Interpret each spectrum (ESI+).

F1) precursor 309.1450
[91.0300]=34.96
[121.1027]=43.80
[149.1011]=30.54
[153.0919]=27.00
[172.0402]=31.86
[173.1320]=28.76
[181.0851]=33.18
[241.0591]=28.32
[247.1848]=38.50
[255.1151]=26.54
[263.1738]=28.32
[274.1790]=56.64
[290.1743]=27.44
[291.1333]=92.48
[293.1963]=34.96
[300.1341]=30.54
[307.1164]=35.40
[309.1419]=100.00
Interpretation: Mass differences fit H2O to 291.1333. Fragments with one fitting formula: 121.1027 C9H13+. Elutes at 3.4 min.

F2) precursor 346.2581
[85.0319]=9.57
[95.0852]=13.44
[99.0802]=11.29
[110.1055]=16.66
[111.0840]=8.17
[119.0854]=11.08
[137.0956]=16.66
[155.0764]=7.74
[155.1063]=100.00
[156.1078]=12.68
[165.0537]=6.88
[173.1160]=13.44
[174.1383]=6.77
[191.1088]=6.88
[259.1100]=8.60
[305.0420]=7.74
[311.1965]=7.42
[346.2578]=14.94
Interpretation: Tentative formulas, best first: C18H36NO5+ 0.23. Elutes at 3.7 min.

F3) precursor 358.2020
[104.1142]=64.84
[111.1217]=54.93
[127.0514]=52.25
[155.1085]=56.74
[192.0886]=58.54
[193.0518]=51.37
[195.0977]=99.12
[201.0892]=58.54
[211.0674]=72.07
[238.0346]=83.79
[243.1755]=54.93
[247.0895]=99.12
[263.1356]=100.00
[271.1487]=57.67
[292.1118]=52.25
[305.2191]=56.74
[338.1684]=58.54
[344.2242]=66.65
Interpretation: Tentative composition C21H28NO4+. Much of the strong signal is not assigned to this ion. Elutes at 3.7 min.

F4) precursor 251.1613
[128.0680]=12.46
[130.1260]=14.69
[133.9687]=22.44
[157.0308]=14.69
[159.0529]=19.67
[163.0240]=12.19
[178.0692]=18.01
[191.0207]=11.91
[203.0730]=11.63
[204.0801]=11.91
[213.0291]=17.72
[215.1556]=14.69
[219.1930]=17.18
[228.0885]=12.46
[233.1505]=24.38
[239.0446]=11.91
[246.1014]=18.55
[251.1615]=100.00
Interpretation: Mass differences fit H2O to 233.1505. Elutes at 4.0 min.

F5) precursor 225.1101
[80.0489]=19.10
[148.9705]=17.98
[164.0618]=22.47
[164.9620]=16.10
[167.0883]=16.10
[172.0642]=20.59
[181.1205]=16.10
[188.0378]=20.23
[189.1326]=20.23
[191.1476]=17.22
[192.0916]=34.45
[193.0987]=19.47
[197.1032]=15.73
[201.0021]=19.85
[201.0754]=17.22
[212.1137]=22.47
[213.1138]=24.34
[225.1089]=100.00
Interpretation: Mass differences fit HCl to 189.1326, CO2 to 181.1205. Elutes at 4.1 min.

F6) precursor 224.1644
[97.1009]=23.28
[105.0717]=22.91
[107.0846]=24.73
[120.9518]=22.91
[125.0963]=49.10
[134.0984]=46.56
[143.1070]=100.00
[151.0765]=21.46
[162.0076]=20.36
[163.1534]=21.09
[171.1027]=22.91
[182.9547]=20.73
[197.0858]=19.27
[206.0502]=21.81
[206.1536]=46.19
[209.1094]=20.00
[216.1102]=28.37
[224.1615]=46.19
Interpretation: Tentative composition C13H22NO2+. Much of the strong signal is not assigned to this ion. Elutes at 4.2 min.

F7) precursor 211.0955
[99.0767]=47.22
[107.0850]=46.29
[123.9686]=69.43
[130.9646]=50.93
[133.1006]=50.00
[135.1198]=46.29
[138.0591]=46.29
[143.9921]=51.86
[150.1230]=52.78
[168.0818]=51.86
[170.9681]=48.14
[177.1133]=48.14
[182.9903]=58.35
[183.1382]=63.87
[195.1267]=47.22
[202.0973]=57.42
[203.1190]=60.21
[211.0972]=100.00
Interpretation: Fragments with one fitting formula: 150.1230 C5H16N3O2+. Elutes at 4.3 min.

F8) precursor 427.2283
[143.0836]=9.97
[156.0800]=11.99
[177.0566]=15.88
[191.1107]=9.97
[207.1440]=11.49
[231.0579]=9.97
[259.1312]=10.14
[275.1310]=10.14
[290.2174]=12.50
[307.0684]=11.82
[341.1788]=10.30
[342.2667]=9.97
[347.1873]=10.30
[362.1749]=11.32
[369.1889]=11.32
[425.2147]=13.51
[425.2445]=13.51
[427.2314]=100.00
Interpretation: Tentative composition C20H36NaO8+. Another ion of the same compound would help confirm this. Elutes at 4.3 min.

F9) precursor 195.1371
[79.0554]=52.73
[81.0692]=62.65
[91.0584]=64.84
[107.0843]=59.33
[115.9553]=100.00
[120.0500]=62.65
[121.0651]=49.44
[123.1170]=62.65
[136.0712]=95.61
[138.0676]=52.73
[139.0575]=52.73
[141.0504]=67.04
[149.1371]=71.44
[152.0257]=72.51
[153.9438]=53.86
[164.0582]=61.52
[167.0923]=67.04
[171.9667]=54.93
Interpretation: Tentative composition C12H19O2+. This spectrum alone may not be enough to confirm it. Much of the strong signal is not assigned to this ion. Elutes at 4.3 min.

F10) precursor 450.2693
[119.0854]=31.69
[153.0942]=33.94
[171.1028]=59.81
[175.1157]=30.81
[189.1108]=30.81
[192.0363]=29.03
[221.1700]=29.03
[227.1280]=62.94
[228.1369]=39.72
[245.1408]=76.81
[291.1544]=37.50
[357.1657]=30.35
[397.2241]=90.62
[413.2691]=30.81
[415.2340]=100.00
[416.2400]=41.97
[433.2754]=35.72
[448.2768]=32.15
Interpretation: Mass differences fit H2O + NH3 to 415.2340. Elutes at 4.5 min.

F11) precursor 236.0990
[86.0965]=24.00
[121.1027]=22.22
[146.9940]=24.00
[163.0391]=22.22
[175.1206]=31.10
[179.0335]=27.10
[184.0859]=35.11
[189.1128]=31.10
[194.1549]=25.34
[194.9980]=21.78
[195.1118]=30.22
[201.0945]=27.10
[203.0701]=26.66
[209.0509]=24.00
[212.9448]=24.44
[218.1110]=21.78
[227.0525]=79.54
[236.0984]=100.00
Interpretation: Fragments with one fitting formula: 86.0965 C5H12N+. Elutes at 4.5 min.

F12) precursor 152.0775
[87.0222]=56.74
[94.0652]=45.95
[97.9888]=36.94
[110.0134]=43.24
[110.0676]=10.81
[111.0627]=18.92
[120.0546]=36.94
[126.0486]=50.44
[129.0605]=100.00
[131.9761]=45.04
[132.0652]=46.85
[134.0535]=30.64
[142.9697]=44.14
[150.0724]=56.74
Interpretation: Mass differences fit C2H2O to 110.0676. Elutes at 4.9 min.

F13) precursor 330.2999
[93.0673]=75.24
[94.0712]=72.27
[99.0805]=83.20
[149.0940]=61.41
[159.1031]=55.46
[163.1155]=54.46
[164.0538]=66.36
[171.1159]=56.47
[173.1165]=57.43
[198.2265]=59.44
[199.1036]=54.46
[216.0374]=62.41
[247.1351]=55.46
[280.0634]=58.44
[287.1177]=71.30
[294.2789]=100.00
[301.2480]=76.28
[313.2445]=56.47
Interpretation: Tentative composition C19H40NO3+. Much of the strong signal is not assigned to this ion. Elutes at 5.2 min.

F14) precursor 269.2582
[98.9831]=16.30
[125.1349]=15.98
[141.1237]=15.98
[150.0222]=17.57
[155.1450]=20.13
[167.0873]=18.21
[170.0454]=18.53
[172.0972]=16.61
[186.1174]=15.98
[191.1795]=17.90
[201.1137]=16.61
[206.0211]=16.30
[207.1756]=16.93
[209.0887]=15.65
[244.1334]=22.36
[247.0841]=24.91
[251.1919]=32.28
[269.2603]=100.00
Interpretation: Unknown. Elutes at 5.2 min.

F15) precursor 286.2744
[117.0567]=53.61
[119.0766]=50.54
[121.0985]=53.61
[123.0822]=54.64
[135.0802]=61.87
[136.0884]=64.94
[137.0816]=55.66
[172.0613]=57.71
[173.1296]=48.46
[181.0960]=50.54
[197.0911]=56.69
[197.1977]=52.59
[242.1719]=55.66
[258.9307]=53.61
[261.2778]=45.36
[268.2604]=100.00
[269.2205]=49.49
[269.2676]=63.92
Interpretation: Tentative composition C17H36NO2+. Much of the strong signal is not assigned to this ion. Elutes at 5.3 min.

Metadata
Species: Homo sapiens
Acquired on: maXis
Preparation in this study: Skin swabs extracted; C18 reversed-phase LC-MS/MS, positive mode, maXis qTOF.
Material: skin swab
Method: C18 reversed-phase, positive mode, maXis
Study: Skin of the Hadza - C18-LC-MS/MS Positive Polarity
